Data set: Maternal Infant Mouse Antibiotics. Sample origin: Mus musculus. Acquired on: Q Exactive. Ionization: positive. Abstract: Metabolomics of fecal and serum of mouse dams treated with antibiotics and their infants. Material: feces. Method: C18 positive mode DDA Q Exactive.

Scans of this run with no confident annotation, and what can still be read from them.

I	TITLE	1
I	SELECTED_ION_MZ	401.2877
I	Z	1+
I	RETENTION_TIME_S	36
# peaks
pic 60.056 / 8.0; pic 70.066 / 100.0 "C4H8N+"; pic 72.081 / 24.7 "C4H10N+"; pic 84.045 / 11.7 "C4H6NO+"; pic 84.081 / 20.3 "C5H10N+"
pic 86.097 / 74.7 "C5H12N+"; pic 100.914 / 7.8; pic 115.087 / 19.3 "C5H11N2O+"; pic 116.071 / 30.9 "C5H10NO2+"; pic 136.076 / 9.8 "C8H10NO+"
pic 144.102 / 10.4 "C7H14NO2+"; pic 157.109 / 9.6 "C6H13N4O+"; pic 162.055 / 10.1 "C9H8NO2+"; pic 175.119 / 71.2 "C6H15N4O2+"; pic 187.108 / 9.5 "C8H15N2O3+"
pic 199.181 / 10.2 "C11H23N2O+"; pic 203.140 / 7.5 "C9H19N2O3+ (C9H18N4O lost)"; pic 215.140 / 15.0 "C10H19N2O3+ (C8H18N4O lost)"; pic 229.264 / 7.8 "C14H33N2+ (C4H4N4O4 lost)"; pic 285.112 / 7.7
pic 364.301 / 9.3; pic 401.287 / 58.0 "precursor"
Call: Likely isoleucylleucylarginine, CCC(C)C(N)C(=O)NC(CC(C)C)C(=O)NC(CCCN=C(N)N)C(=O)O or a close isomer (C18H36N6O4, [M+H]+). Likely class: Polypeptides. Confidence 0.72.

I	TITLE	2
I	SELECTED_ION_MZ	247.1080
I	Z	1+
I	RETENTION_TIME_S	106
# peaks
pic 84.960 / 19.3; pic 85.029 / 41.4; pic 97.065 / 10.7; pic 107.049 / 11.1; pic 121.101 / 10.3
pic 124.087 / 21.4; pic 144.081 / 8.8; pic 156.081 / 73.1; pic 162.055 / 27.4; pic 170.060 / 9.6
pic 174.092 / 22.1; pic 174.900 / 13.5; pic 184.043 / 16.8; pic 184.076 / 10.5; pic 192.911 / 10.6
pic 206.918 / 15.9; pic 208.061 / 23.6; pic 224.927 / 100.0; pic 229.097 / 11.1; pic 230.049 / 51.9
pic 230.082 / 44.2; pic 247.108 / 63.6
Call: Ion formula C13H15N2O3+; adduct and structure open.

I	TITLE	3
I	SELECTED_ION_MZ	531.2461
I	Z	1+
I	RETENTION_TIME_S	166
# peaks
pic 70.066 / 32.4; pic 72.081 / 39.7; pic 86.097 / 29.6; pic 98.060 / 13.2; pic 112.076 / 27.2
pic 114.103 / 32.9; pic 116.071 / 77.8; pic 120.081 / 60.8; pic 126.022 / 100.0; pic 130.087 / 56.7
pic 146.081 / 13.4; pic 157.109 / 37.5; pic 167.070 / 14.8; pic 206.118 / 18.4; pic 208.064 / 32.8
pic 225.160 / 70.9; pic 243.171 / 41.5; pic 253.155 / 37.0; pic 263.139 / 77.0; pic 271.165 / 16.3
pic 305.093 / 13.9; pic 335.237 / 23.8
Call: By mass alone: 157.109 C6H13N4O+, 146.081 C6H12NO3+, 130.087 C6H12NO2+, 120.081 C8H10N+, 116.071 C5H10NO2+, 114.103 C5H12N3+, 112.076 C6H10NO+, 98.060 C5H8NO+, 86.097 C5H12N+, 72.081 C4H10N+, 70.066 C4H8N+. Possible markers: 120.081 (phenylalanine immonium), 86.097 (leucine or isoleucine immonium), 70.066 (proline immonium). No confident formula. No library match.

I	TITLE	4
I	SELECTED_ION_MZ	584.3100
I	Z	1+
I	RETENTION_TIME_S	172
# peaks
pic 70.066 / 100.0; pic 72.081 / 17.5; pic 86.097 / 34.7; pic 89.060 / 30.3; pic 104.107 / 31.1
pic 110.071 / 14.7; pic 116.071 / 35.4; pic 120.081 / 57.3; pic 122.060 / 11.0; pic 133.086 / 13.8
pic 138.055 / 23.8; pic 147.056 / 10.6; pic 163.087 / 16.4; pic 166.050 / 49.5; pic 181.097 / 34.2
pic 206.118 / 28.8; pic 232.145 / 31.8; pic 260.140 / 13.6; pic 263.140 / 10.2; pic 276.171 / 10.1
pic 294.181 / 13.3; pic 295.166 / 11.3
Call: By mass alone: 138.055 C7H8NO2+, 133.086 C6H13O3+, 122.060 C7H8NO+, 120.081 C8H10N+, 116.071 C5H10NO2+, 110.071 C5H8N3+, 104.107 C5H14NO+, 89.060 C4H9O2+, 86.097 C5H12N+, 72.081 C4H10N+, 70.066 C4H8N+. Possible markers: 120.081 (phenylalanine immonium), 104.107 (choline), 89.060 (polyethylene glycol unit). No confident formula. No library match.

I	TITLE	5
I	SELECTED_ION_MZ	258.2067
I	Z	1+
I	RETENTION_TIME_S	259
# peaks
pic 61.040 / 14.5; pic 69.070 / 14.8 "C5H9+ (C9H19NO3 lost)"; pic 73.040 / 29.2; pic 81.070 / 35.2 "C6H9+ (C8H19NO3 lost)"; pic 83.086 / 16.4 "C6H11+ (C8H17NO3 lost)"
pic 91.891 / 19.4; pic 95.086 / 29.0 "C7H11+ (C7H17NO3 lost)"; pic 97.065 / 14.6 "C6H9O+ (C8H19NO2 lost)"; pic 97.101 / 13.0 "C7H13+ (C7H15NO3 lost)"; pic 107.086 / 14.4 "C8H11+ (C6H17NO3 lost)"
pic 109.101 / 15.3 "C8H13+ (C6H15NO3 lost)"; pic 119.086 / 13.7 "C9H11+ (C5H17NO3 lost)"; pic 121.101 / 19.1 "C9H13+ (C5H15NO3 lost)"; pic 123.117 / 16.0 "C9H15+ (C5H13NO3 lost)"; pic 147.117 / 21.7 "C11H15+ (C3H13NO3 lost)"
pic 163.149 / 13.7 "C12H19+ (C2H9NO3 lost)"; pic 173.133 / 20.5 "C13H17+ (CH11NO3 lost)"; pic 180.175 / 24.8 "C12H22N+ (C2H6O3 lost)"; pic 223.170 / 14.2 "C14H23O2+ (H2O + NH3 lost)"; pic 226.180 / 100.0 "C13H24NO2+ (CH4O lost)"
pic 229.144 / 37.3; pic 241.228 / 60.6
Call: C14H28NO3+; most likely C14H27NO3 as [M+H]+. No structure assigned. Confidence 0.88.

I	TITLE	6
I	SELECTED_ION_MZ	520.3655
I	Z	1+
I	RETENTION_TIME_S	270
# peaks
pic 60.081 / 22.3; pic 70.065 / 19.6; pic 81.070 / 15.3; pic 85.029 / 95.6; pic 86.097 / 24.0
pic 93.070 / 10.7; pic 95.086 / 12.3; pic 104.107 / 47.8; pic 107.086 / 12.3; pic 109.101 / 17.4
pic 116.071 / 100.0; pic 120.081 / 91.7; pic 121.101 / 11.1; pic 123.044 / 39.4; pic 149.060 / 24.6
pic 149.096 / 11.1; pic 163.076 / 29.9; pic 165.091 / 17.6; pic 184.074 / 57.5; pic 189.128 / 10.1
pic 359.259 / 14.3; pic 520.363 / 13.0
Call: By mass alone: 165.091 C10H13O2+, 149.096 C10H13O+, 123.044 C7H7O2+, 121.101 C9H13+, 120.081 C8H10N+, 116.071 C5H10NO2+, 109.101 C8H13+, 107.086 C8H11+, 104.107 C5H14NO+, 95.086 C7H11+, 93.070 C7H9+, 86.097 C5H12N+, 85.029 C4H5O2+, 81.070 C6H9+, 70.065 C4H8N+, 60.081 C3H10N+. Possible markers: 120.081 (phenylalanine immonium), 104.107 (choline), 85.029 (the acylcarnitine marker). Candidate ion formulas, none certain: C30H50NO6+, score 0.34. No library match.

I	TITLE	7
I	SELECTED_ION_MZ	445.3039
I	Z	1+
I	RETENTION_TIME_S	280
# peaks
pic 57.070 / 2.2; pic 60.081 / 12.1 "C3H10N+"; pic 67.055 / 2.1; pic 69.034 / 3.8; pic 69.070 / 2.6
pic 81.070 / 4.4 "C6H9+"; pic 83.086 / 2.3; pic 85.029 / 100.0 "C4H5O2+"; pic 86.032 / 5.9; pic 95.086 / 3.8
pic 107.086 / 5.4 "C8H11+"; pic 119.086 / 68.8 "C9H11+"; pic 120.089 / 3.6; pic 129.055 / 2.3; pic 135.081 / 23.4 "C9H11O+"
pic 144.102 / 2.6; pic 149.096 / 2.4; pic 367.285 / 2.5; pic 445.305 / 7.7 "precursor"
Call: Tentative composition C24H42N2NaO4+. Another ion of the same compound would help confirm this. Confidence 0.69.

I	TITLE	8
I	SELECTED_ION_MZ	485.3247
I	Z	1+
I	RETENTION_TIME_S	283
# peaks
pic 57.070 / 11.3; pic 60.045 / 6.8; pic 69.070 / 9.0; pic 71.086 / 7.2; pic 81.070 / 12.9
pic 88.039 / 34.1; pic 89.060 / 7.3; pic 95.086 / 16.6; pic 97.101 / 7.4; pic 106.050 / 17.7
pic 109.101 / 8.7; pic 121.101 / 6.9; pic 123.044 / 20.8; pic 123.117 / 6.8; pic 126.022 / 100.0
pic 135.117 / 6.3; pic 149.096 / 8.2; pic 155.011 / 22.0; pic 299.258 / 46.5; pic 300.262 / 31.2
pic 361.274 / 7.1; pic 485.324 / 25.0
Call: By mass alone: 149.096 C10H13O+, 135.117 C10H15+, 123.117 C9H15+, 123.044 C7H7O2+, 121.101 C9H13+, 109.101 C8H13+, 106.050 C3H8NO3+, 97.101 C7H13+, 95.086 C7H11+, 89.060 C4H9O2+, 88.039 C3H6NO2+, 81.070 C6H9+, 71.086 C5H11+, 69.070 C5H9+, 60.045 C2H6NO+, 57.070 C4H9+. No confident formula. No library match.
